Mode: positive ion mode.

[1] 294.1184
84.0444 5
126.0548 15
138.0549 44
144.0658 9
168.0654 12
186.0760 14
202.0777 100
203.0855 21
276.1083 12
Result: Composition C11H20NO8+; not identified further. RT 59 s.

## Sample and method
Listed for the study as a whole: Synechococcus, environmental samples
Acquired on: Orbitrap Exploris 480
Study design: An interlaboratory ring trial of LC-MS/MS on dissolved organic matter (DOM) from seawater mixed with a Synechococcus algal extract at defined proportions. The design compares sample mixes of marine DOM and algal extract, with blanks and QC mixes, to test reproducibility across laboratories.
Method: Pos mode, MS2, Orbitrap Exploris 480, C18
Material: DOM extract with high algal extract (45 ug)
Data set: DOM Interlab Ring Trial LCMS - Lab 26
Keywords: LCMS, DOM, Algal, Interlab
Repository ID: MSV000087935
